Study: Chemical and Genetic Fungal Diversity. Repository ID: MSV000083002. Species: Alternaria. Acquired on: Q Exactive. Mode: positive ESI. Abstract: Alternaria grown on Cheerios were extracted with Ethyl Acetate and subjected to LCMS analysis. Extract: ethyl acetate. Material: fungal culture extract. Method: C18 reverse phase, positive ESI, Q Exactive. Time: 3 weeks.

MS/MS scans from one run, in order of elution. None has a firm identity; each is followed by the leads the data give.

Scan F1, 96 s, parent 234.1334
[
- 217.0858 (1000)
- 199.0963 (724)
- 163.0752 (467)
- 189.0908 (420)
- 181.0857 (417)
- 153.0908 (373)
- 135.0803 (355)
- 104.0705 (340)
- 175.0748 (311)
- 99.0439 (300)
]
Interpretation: Ion formula C10H20NO5+; adduct and structure open.
Annotated peaks: 99.0439 C5H7O2+ (C5H13NO3 lost) | 135.0803 C9H11O+ (CH9NO4 lost) | 153.0908 C9H13O2+ (CH7NO3 lost) | 163.0752 C10H11O2+ (H9NO3 lost) | 181.0857 C10H13O3+ (2 H2O + NH3 lost) | 199.0963 C10H15O4+ (H2O + NH3 lost)

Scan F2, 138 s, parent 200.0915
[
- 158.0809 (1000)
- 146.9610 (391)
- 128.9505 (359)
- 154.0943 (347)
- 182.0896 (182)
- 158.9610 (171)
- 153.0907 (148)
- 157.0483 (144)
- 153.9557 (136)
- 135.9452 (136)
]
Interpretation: Tentative composition C9H14NO4+. Another ion of the same compound would help confirm this.

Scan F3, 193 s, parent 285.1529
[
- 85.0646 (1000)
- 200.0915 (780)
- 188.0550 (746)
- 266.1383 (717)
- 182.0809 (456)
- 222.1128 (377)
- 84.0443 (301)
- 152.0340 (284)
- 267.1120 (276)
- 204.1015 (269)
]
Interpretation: Low-mass fragments fit 85.0646 C5H9O+, 84.0443 C4H6NO+. Candidate ion formulas, none certain: C10H22N4NaO4+ 0.10.

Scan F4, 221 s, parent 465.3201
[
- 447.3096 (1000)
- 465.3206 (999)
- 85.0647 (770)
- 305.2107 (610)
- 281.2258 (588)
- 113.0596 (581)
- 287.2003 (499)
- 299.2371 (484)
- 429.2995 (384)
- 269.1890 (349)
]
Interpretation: Neutral losses: H2O to 447.3096, 2 H2O to 429.2995. Low-mass fragments fit 113.0596 C6H9O2+, 85.0647 C5H9O+.

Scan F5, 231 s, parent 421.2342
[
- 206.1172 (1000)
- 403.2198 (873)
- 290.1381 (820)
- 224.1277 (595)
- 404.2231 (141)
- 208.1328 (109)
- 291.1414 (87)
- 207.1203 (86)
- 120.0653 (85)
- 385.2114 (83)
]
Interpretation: Tentative composition C25H34NaO4+. Another ion of the same compound would help confirm this. Some main peaks are unassigned, so the spectrum may be mixed.

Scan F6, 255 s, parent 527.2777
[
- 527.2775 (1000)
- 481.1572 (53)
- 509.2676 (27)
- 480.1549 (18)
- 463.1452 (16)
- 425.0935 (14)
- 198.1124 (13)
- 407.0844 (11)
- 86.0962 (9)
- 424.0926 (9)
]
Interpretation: Neutral losses: H2O to 509.2676. Low-mass fragments fit 86.0962 C5H12N+.

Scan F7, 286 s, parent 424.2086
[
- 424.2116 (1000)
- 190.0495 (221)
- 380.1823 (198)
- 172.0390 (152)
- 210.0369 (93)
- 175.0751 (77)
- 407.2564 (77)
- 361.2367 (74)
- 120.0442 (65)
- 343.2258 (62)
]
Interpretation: Candidate ion formulas, none certain: C18H35NO8P+ 0.11.

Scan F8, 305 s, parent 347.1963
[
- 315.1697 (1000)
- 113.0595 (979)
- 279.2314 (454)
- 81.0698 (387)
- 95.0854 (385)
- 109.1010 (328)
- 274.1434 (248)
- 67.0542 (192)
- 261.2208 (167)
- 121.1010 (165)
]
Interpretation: Neutral losses: CH4O to 315.1697. Low-mass fragments fit 121.1010 C9H13+, 113.0595 C6H9O2+, 109.1010 C8H13+, 95.0854 C7H11+, 81.0698 C6H9+, 67.0542 C5H7+.

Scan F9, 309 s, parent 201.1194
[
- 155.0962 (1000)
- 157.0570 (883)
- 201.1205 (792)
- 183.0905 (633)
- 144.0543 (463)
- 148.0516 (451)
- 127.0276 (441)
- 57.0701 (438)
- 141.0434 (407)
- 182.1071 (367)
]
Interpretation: Low-mass fragments fit 57.0701 C4H9+.

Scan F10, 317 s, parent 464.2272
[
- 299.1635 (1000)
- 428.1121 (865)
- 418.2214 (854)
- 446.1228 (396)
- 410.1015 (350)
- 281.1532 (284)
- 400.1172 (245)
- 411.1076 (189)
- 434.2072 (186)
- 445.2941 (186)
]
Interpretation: Tentative composition C24H34NO8+. Another ion of the same compound would help confirm this.
Annotated peaks: 281.1532 C19H21O2+ (C5H13NO6 lost) | 299.1635 C19H23O3+ (C5H11NO5 lost) | 418.2214 C23H32NO6+ (CH2O2 lost)

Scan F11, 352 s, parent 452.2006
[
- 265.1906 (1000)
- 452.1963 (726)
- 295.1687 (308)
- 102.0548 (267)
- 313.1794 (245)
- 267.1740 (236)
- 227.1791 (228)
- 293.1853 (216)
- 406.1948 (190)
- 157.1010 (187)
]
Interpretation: Neutral losses: CH2O2 to 406.1948. Low-mass fragments fit 157.1010 C12H13+, 102.0548 C4H8NO2+. Candidate ion formulas, none certain: C21H30N3O8+ 0.30.

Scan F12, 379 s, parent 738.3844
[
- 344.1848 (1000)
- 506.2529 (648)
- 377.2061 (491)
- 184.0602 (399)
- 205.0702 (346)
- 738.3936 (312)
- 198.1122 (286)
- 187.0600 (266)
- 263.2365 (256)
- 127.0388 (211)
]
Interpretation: Low-mass fragments fit 127.0388 C6H7O3+.

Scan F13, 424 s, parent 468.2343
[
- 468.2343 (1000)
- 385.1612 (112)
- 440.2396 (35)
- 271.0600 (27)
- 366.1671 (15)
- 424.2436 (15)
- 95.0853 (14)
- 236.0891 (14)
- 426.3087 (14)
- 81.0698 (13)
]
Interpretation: Tentative composition C25H35NNaO6+.
Annotated peaks: 81.0698 C6H9+ | 95.0853 C7H11+ | 236.0891 C10H15NNaO4+ | 271.0600 C15H11O5+ (C10H24NNaO lost) | 366.1671 C20H25NNaO4+ (C5H10O2 lost) | 385.1612 C20H26NaO6+ (C5H9N lost) | 424.2436 C24H35NNaO4+ (CO2 lost) | 440.2396 C24H35NNaO5+ (CO lost) | 468.2343 C25H35NNaO6+ precursor

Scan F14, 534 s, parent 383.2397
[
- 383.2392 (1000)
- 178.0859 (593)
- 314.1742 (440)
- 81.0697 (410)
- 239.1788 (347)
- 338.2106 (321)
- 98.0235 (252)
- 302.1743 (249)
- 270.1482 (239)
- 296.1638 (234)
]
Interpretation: Low-mass fragments fit 98.0235 C4H4NO2+, 81.0697 C6H9+.

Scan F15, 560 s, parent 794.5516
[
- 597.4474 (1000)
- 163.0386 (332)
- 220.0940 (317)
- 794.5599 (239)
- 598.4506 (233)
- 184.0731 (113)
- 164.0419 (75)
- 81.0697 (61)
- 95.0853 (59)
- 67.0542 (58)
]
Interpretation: Low-mass fragments fit 95.0853 C7H11+, 81.0697 C6H9+, 67.0542 C5H7+.

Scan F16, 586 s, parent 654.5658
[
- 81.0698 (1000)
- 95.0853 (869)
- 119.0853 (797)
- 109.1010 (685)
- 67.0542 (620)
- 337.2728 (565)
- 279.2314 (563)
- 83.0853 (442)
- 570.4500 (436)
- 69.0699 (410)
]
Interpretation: Tentative composition C39H76NO6+.
Annotated peaks: 67.0542 C5H7+ | 69.0699 C5H9+ | 81.0698 C6H9+ | 83.0853 C6H11+ | 95.0853 C7H11+ | 109.1010 C8H13+ | 119.0853 C9H11+ | 279.2314 C18H31O2+ | 337.2728 C21H37O3+
